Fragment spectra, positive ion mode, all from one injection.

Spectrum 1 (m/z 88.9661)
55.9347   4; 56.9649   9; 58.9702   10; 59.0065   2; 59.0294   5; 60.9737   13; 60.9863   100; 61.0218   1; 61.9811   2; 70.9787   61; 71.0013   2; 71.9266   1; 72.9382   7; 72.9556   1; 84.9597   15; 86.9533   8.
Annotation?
Likely inorganic or metal-containing ion. RT 1335 s.

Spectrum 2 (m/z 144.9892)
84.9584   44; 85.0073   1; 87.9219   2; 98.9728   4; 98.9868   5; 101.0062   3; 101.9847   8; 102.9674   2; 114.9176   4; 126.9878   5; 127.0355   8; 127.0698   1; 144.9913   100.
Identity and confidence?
Likely inorganic or metal-containing ion. RT 1333 s.

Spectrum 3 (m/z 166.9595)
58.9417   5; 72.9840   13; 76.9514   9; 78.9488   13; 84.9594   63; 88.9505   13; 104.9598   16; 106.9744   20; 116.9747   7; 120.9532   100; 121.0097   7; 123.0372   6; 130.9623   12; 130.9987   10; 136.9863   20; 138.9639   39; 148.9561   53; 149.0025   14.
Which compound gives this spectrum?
Likely inorganic or metal-containing ion. RT 1351 s.

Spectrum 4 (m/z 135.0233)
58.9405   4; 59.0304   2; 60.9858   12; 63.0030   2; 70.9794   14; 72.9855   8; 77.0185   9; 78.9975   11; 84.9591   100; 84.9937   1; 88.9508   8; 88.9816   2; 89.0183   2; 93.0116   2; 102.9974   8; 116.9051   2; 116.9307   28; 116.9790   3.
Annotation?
Likely inorganic or metal-containing ion. RT 1320 s.

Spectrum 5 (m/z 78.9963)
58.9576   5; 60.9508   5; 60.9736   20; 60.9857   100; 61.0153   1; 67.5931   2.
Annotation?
Likely inorganic or metal-containing ion. A better scan would help confirm this. RT 1368 s.

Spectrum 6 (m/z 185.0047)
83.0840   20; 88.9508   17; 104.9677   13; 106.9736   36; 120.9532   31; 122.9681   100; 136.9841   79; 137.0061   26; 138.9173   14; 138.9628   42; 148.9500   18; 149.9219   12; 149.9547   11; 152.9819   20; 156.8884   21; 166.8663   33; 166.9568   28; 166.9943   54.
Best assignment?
Likely inorganic or metal-containing ion. RT 1367 s.

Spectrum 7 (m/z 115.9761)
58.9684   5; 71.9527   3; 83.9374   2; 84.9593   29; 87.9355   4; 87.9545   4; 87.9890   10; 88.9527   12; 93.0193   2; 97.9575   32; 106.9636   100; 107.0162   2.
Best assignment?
Likely inorganic or metal-containing ion. RT 1357 s.

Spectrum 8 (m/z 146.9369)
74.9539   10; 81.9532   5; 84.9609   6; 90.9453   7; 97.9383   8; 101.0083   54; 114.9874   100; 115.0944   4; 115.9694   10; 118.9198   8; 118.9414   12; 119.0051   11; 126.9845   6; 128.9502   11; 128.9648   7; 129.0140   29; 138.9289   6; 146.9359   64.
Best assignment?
Likely inorganic or metal-containing ion. RT 1351 s.

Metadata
Organism or sample type: Mus musculus
Mass spectrometer: 6545 Q-TOF LC/MS
Preparation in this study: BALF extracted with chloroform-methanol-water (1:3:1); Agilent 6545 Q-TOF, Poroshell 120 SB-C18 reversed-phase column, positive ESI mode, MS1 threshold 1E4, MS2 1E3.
Study design: Bronchoalveolar lavage fluid from mice with or without induced acute respiratory distress syndrome (ARDS) was profiled by untargeted LC-MS/MS. ARDS mice received sham, LPS, or engineered extracellular vesicles (IL4 or IL10) treatments, compared with healthy controls.
Treatment: ARDS, LPS
Material: bronchoalveolar lavage fluid
Latitude and longitude as deposited: 40.00 N, 83.02 W
Health: ARDS
Extract: chloroform-methanol-water (1:3:1)
Study: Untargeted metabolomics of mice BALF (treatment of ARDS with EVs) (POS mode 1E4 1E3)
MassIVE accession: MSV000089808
